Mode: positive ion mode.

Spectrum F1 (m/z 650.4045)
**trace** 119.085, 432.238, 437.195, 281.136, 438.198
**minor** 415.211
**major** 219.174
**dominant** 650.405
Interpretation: Fragments with one fitting formula: 119.085 C9H11+. Candidate ion formulas, none certain: C39H56NO7+ (score 0.17, explains 87%); C37H57NNaO7+ (score 0.11, explains 97%). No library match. tR 0.6 min.

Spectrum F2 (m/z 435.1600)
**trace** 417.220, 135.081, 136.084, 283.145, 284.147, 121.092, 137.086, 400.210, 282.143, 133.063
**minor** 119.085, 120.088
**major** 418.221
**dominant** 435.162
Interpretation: Fragments with one fitting formula: 135.081 C9H11O+, 119.085 C9H11+. No formula scored well. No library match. tR 0.8 min.

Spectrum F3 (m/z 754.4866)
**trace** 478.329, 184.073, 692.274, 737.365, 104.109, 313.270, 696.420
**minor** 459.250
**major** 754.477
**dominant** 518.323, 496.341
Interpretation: Candidate ion formulas, none certain: C51H64NO4+ (score 0.09, explains 80%). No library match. tR 1.6 min.

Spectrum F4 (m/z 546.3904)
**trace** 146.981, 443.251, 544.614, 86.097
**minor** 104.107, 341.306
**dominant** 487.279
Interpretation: Best ion formula, uncertain: C27H58NNaO6P+. tR 2.4 min.

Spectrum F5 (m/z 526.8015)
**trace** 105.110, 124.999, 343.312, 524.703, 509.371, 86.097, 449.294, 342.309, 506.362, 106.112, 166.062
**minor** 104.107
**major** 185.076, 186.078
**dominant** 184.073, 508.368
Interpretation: Fragments with one fitting formula: 104.107 C5H14NO+, 86.097 C5H12N+. No formula scored well. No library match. tR 2.4 min.

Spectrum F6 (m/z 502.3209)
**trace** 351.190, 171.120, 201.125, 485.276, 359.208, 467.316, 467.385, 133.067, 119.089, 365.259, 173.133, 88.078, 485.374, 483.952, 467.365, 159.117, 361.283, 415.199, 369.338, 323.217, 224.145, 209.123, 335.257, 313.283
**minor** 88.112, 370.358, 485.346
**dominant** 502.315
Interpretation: Fragments with one fitting formula: 173.133 C13H17+, 159.117 C12H15+, 88.112 C5H14N+. No formula scored well. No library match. tR 3.0 min.

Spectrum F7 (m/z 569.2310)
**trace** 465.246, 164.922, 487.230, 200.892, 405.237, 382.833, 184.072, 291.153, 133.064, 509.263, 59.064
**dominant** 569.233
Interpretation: Best ion formula, uncertain: C33H38KO6+. Another ion of the same compound would help confirm this. tR 3.1 min.

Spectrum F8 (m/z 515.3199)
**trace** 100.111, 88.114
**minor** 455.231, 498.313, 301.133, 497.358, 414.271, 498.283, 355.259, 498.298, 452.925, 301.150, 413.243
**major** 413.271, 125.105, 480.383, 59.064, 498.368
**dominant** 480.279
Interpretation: Mass differences fit H2O + NH3 to 480.279. Fragments with one fitting formula: 100.111 C6H14N+. No formula scored well. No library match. tR 3.8 min.

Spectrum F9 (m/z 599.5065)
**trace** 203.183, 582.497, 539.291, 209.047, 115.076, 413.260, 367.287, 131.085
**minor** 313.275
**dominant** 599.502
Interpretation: Fragments with one fitting formula: 131.085 C10H11+, 115.076 C6H11O2+. No formula scored well. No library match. tR 5.4 min.

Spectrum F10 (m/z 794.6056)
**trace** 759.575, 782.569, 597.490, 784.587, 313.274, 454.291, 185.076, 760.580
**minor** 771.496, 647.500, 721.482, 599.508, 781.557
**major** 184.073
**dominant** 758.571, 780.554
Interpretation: Best ion formula, uncertain: C46H85NO7P+. tR 6.3 min.

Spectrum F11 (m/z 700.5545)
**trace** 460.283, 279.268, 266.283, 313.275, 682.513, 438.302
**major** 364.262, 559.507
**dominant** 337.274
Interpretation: Candidate ion formulas, none certain: C43H74NO6+ (score 0.32, explains 90%). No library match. tR 6.8 min.

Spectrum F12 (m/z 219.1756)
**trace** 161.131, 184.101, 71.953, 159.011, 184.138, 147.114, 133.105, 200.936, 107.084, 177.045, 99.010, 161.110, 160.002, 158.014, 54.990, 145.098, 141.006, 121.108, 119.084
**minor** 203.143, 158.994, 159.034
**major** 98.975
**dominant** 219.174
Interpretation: Best ion formula, uncertain: C15H23O+. This spectrum alone may not be enough to confirm it. tR 8.1 min.

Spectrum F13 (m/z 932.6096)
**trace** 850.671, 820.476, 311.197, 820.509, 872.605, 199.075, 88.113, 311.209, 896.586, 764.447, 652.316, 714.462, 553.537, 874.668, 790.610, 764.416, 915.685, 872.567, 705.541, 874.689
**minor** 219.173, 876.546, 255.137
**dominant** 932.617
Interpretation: Mass differences fit C4H8 to 876.546. Fragments with one fitting formula: 88.113 C5H14N+. No formula scored well. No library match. tR 8.2 min.

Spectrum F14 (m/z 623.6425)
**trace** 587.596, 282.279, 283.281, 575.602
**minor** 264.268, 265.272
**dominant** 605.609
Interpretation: Candidate ion formulas, none certain: C40H83N2O2+ (score 0.21, explains 72%). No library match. tR 8.6 min.

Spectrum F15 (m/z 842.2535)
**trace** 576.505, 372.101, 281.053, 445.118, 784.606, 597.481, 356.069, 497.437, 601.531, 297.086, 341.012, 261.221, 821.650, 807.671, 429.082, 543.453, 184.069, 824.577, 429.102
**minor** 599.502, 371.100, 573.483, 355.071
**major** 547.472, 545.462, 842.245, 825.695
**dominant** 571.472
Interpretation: Likely siloxane background ion. A better scan would help confirm this. tR 9.8 min.

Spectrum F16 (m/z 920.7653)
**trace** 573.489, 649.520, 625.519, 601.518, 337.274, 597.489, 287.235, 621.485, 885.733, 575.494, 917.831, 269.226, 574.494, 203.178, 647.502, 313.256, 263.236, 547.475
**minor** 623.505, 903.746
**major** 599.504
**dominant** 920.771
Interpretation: Best ion formula, uncertain: C59H102NO6+. tR 10.0 min.
Peak formulas, by exact mass: m/z 203.178 C15H23+; m/z 269.226 C20H29+; m/z 287.235 C20H31O+; m/z 337.274 C21H37O3+; m/z 573.489 C37H65O4+; m/z 597.489 C39H65O4+; m/z 599.504 C39H67O4+; m/z 601.518 C39H69O4+; m/z 621.485 C41H65O4+; m/z 623.505 C41H67O4+; m/z 625.519 C41H69O4+; m/z 649.520 C43H69O4+; m/z 885.733 C59H97O5+ loss of H2O + NH3; m/z 903.746 C59H99O6+ loss of NH3; m/z 920.771 precursor

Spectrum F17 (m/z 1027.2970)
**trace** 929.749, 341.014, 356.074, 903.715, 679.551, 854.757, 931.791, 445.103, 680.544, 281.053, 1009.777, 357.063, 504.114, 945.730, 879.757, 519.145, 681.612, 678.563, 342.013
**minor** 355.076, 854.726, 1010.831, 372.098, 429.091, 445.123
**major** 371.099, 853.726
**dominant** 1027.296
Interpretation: Likely siloxane background ion. A better scan would help confirm this. tR 10.4 min.

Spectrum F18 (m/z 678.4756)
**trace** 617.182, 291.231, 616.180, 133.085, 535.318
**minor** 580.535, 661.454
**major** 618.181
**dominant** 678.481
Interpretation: Best ion formula, uncertain: C35H68NO11+. tR 12.0 min.

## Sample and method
Run type: pooled QC
Project: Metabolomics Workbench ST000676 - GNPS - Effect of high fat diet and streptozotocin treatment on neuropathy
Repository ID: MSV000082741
